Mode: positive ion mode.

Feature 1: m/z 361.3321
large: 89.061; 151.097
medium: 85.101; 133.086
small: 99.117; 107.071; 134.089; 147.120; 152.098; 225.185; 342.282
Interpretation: [M+H]+ of C21H44O4; a weak lead is 2-[2-(2-pentadecoxyethoxy)ethoxy]ethanol, CCCCCCCCCCCCCCCOCCOCCOCCO or something close to it. RT = 6.5 min.
Peaks: 85.101 = C6H13+; 99.117 = C7H15+; 107.071 = C4H11O3+; 151.097 = C6H15O4+
Candidates for C21H44O4 [M+H]+, with the chance of each: 2-[2-(2-pentadecoxyethoxy)ethoxy]ethanol, CCCCCCCCCCCCCCCOCCOCCOCCO (0.65); none of these (0.35)

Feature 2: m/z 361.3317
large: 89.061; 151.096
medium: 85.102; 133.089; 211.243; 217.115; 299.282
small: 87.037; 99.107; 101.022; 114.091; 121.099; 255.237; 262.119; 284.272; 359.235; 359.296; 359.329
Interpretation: [M+H]+ of C21H44O4; a weak lead is 2-[2-(2-pentadecoxyethoxy)ethoxy]ethanol, CCCCCCCCCCCCCCCOCCOCCOCCO or something close to it. This scan alone may not settle the call. RT = 6.5 min.
Peaks: 85.102 = C6H13+; 151.096 = C6H15O4+; 211.243 = C15H31+
Candidates for C21H44O4 [M+H]+, with the chance of each: 2-[2-(2-pentadecoxyethoxy)ethoxy]ethanol, CCCCCCCCCCCCCCCOCCOCCOCCO (0.62); none of these (0.38)

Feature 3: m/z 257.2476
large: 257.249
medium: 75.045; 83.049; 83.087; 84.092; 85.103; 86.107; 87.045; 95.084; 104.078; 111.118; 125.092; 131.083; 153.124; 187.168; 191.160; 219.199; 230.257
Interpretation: Composition C16H33O2+; not identified further. This scan alone may not settle the call. RT = 6.7 min

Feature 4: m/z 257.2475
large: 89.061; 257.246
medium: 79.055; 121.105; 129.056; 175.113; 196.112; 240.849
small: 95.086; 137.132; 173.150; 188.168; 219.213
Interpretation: Likely formula C16H32O2 ([M+H]+, ion C16H33O2+). RT = 6.7 min.
Peaks: 79.055 = C6H7+; 95.086 = C7H11+; 137.132 = C10H17+; 257.246 = C16H33O2+ precursor
Candidates for C16H32O2 [M+H]+, with the chance of each: Dodecyl isobutyrate, CCCCCCCCCCCCOC(=O)C(C)C (0.28); Dodecyl butyrate, CCCCCCCCCCCCOC(=O)CCC (0.11); 9,13-dimethyltetradecanoic acid, CC(C)CCCC(C)CCCCCCCC(=O)O (0.08); 10-methylundecyl butanoate, CCCC(=O)OCCCCCCCCCC(C)C (0.07); Ethyl myristate, CCCCCCCCCCCCCC(=O)OCC (0.06); none of these (0.40)

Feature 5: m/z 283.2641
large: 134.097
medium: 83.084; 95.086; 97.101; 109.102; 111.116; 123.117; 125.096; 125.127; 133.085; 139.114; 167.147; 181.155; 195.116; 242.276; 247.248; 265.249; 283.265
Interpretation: Composition C18H35O2+; not identified further. RT = 6.7 min

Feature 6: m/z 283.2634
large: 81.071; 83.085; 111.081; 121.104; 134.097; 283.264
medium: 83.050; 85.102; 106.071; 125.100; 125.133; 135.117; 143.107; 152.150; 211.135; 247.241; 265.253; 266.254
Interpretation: Composition C18H35O2+; not identified further. RT = 6.8 min

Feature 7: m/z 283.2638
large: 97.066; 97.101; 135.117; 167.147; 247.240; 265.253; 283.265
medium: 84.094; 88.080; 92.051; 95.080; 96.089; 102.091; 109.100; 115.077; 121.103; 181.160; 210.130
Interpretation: Composition C18H35O2+; not identified further. RT = 6.8 min

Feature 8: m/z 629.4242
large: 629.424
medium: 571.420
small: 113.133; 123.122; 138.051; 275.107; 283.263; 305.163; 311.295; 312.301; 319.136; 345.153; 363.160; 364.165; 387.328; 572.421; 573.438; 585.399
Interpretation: [M+Na]+ of C32H62O10; a weak lead is CCCCCCCCCCCCCCCCCC(=O)OCCOCCOCCOCCOCCOCCOCC(=O)O or something close to it. RT = 6.8 min.
Peaks: 113.133 = C8H17+; 283.263 = C18H35O2+; 311.295 = C20H39O2+; 319.136 = C12H24NaO8+; 345.153 = C14H26NaO8+; 629.424 = C32H62NaO10+ precursor
Candidates for C32H62O10 [M+Na]+, with the chance of each: CCCCCCCCCCCCCCCCCC(=O)OCCOCCOCCOCCOCCOCCOCC(=O)O (0.62); polysorbate 60, CCCCCCCCCCCCCCCCCC(=O)OCCOCC(OCCO)C1OCC(OCCO)C1OCCO (0.05); none of these (0.33)

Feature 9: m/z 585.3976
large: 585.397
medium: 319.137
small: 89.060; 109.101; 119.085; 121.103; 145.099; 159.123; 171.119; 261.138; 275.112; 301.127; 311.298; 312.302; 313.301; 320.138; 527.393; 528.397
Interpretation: [M+Na]+ of C30H58O9; a weak lead is CCCCCCCCCCCCCCCCCC(=O)OCCOCCOCCOCCOCCOCC(=O)O or something close to it. RT = 6.9 min.
Peaks: 89.060 = C4H9O2+; 109.101 = C8H13+; 119.085 = C9H11+; 301.127 = C12H22NaO7+; 319.137 = C12H24NaO8+; 585.397 = C30H58NaO9+ precursor
Candidates for C30H58O9 [M+Na]+, with the chance of each: CCCCCCCCCCCCCCCCCC(=O)OCCOCCOCCOCCOCCOCC(=O)O (0.65); none of these (0.35)

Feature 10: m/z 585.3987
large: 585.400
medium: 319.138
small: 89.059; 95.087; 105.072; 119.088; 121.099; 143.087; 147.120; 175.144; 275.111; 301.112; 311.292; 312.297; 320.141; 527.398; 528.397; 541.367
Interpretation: [M+Na]+ of C30H58O9; a weak lead is CCCCCCCCCCCCCCCCCC(=O)OCCOCCOCCOCCOCCOCC(=O)O or something close to it. Likely class: Carboxylic acids and derivatives. This scan alone may not settle the call. RT = 6.9 min.
Peaks: 89.059 = C4H9O2+; 275.111 = C10H20NaO7+; 527.398 = C30H55O7+ (H3NaO2 lost); 585.400 = C30H58NaO9+ precursor
Candidates for C30H58O9 [M+Na]+, with the chance of each: CCCCCCCCCCCCCCCCCC(=O)OCCOCCOCCOCCOCCOCC(=O)O (0.66); none of these (0.34)

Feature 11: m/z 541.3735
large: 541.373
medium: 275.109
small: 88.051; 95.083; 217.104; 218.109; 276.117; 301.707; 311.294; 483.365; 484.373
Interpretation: Likely CCCCCCCCCCCCCCCCCC(=O)OCCOCCOCCOCCOCC(=O)O or a close isomer (C28H54O8, [M+Na]+). RT = 6.9 min.
Peaks: 217.104 = C8H18NaO5+; 311.294 = C20H39O2+; 483.365 = C26H52NaO6+ (C2H2O2 lost); 541.373 = C28H54NaO8+ precursor
Candidates for C28H54O8 [M+Na]+, with the chance of each: CCCCCCCCCCCCCCCCCC(=O)OCCOCCOCCOCCOCC(=O)O (0.74); none of these (0.26)

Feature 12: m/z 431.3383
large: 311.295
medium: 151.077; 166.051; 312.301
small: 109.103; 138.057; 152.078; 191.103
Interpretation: [M+H]+ of C24H46O6; a weak lead is Sorbitan stearate, CCCCCCCCCCCCCCCCCC(=O)OCC(O)C1OCC(O)C1O or something close to it. RT = 7.0 min.
Peaks: 151.077 = C9H11O2+; 311.295 = C20H39O2+
Candidates for C24H46O6 [M+H]+, with the chance of each: Sorbitan stearate, CCCCCCCCCCCCCCCCCC(=O)OCC(O)C1OCC(O)C1O (0.62); none of these (0.38)

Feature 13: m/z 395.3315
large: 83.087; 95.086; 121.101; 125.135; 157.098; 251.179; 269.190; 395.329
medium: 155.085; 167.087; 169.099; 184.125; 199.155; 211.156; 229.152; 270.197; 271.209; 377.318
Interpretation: Tentative composition C28H43O+. RT = 7.0 min

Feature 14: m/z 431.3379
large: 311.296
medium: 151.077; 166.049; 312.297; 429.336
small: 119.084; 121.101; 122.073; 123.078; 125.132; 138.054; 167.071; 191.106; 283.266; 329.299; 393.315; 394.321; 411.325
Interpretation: Ranked ion formulas (unconfirmed): C24H47O6+ (48% of fragment height). Fragments with one fitting formula: 151.077 C9H11O2+, 125.132 C9H17+. RT = 7.0 min

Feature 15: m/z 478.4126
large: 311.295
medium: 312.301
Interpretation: Composition C26H56NO6+; not identified further. Some main peaks are unassigned, so the spectrum may be mixed. RT = 7.0 min

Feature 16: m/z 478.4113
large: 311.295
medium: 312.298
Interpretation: Composition C26H56NO6+; not identified further. Some main peaks are unassigned, so the spectrum may be mixed. RT = 7.1 min

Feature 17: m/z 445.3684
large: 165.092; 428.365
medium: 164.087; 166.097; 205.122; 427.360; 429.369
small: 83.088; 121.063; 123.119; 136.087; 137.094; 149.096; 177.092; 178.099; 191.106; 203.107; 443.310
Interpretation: Likely formula C29H48O3 ([M+H]+, ion C29H49O3+). RT = 7.2 min.
Peaks: 149.096 = C10H13O+; 165.092 = C10H13O2+; 177.092 = C11H13O2+; 191.106 = C12H15O2+; 203.107 = C13H15O2+; 205.122 = C13H17O2+; 427.360 = C29H47O2+ (H2O lost); 428.365 = C29H48O2+•
Candidates for C29H48O3 [M+H]+, with the chance of each: Cc1c(C)c2c(c(C)c1O)CC(=O)C(C)(CCCC(C)CCCC(C)CCCC(C)C)O2 (0.04); Cc1c(C)c2c(c(C)c1O)CCC(C)(CCCC(C)CCCC(C)CCCC(C)C=O)O2 (in silico) (0.03); Cc1c(C)c2c(c(C)c1O)CCC(C)(CCCC(C)CCCC(C)CCCC1(C)CO1)O2 (in silico) (0.03); none of these (0.90)

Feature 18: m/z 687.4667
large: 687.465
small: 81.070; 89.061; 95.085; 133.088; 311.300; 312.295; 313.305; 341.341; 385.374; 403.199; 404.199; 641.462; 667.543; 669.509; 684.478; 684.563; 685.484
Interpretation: Precursor loses CH2O2 to 641.462. Fragments with one fitting formula: 89.061 C4H9O2+, 81.070 C6H9+. RT = 7.2 min

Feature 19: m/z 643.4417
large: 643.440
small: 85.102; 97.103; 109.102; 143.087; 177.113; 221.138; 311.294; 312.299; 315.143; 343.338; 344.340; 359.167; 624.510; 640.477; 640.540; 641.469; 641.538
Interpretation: Fragments with one fitting formula: 109.102 C8H13+, 85.102 C6H13+. RT = 7.2 min

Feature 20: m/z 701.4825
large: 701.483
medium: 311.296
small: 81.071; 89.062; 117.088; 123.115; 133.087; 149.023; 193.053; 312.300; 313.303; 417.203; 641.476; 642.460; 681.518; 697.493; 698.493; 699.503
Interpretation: Likely CCCCCCCCCCCCCCCCCC(=O)OCCOCCOCCOCCOCCOCCOCCOCCOC(C)=O or a close isomer (C36H70O11, [M+Na]+). RT = 7.2 min

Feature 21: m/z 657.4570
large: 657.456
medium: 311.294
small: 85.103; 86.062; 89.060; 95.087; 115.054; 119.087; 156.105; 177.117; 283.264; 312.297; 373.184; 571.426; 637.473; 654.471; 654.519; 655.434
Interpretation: [M+Na]+ of C34H66O10; a weak lead is CCCCCCCCCCCCCCCCCC(=O)OCCOCCOCCOCCOCCOCCOCCOC(C)=O or something close to it. This scan alone may not settle the call. RT = 7.3 min.
Peaks: 115.054 = C9H7+; 283.264 = C18H35O2+; 311.294 = C20H39O2+; 373.184 = C16H30NaO8+; 657.456 = C34H66NaO10+ precursor
Candidates for C34H66O10 [M+Na]+, with the chance of each: CCCCCCCCCCCCCCCCCC(=O)OCCOCCOCCOCCOCCOCCOCCOC(C)=O (0.62); none of these (0.38)

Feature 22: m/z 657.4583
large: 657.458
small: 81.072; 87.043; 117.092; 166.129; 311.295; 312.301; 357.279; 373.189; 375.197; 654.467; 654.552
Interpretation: [M+Na]+ of C34H66O10; a weak lead is CCCCCCCCCCCCCCCCCC(=O)OCCOCCOCCOCCOCCOCCOCCOC(C)=O or something close to it. Likely class: Fatty Acyls. RT = 7.3 min.
Peaks: 311.295 = C20H39O2+; 657.458 = C34H66NaO10+ precursor
Candidates for C34H66O10 [M+Na]+, with the chance of each: CCCCCCCCCCCCCCCCCC(=O)OCCOCCOCCOCCOCCOCCOCCOC(C)=O (0.53); none of these (0.47)

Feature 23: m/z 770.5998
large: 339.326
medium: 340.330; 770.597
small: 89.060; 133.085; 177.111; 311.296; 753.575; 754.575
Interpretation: Likely formula C40H80O12 ([M+NH4]+, ion C40H84NO12+). RT = 7.3 min.
Peaks: 89.060 = C4H9O2+; 133.085 = C6H13O3+; 339.326 = C22H43O2+; 753.575 = C40H81O12+ (NH3 lost); 770.597 = C40H84NO12+ precursor
Candidates for C40H80O12 [M+NH4]+, with the chance of each: CCCCCCCCCCCCCCCCCCCC(=O)OCCOCCOCCOCCOCCOCCOCCOCCOCCOCCO (in silico) (0.14); CCCCCCCCC=CCCCCCCCCOCCOCCOCCOCCOCCOCCOCCOCCOCCOCCOCCO (in silico) (0.03); none of these (0.83)

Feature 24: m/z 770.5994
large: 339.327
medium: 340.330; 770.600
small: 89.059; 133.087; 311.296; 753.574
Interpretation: Likely formula C40H80O12 ([M+NH4]+, ion C40H84NO12+). RT = 7.4 min.
Peaks: 133.087 = C6H13O3+; 311.296 = C20H39O2+; 339.327 = C22H43O2+; 753.574 = C40H81O12+ (NH3 lost); 770.600 = C40H84NO12+ precursor
Candidates for C40H80O12 [M+NH4]+, with the chance of each: CCCCCCCCCCCCCCCCCCCC(=O)OCCOCCOCCOCCOCCOCCOCCOCCOCCOCCO (in silico) (0.14); CCCCCCCCC=CCCCCCCCCOCCOCCOCCOCCOCCOCCOCCOCCOCCOCCOCCO (in silico) (0.03); none of these (0.83)

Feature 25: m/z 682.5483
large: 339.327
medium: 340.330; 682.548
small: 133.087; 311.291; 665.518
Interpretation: Likely formula C36H72O10 ([M+NH4]+, ion C36H76NO10+). RT = 7.5 min.
Peaks: 339.327 = C22H43O2+; 665.518 = C36H73O10+ (NH3 lost); 682.548 = C36H76NO10+ precursor
Candidates for C36H72O10 [M+NH4]+, with the chance of each: CCCCCCCCCCCCCCCCCCCC(=O)OCCOCCOCCOCCOCCOCCOCCOCCO (in silico) (0.18); CCCCCCCCC=CCCCCCCCCOCCOCCOCCOCCOCCOCCOCCOCCOCCO (0.05); none of these (0.77)

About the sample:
Source: Homo sapiens
Mass spectrometer: maXis
Study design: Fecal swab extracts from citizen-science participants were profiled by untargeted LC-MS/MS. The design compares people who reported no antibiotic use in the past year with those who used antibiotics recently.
Sample: extract: 90% ethanol; material: feces (swab extract); method: RP C18 LC-MS/MS positive, maXis qTOF
Study: AMG 500 antibiotics 09222016
Tags: Fecal, American Gut, antibiotic
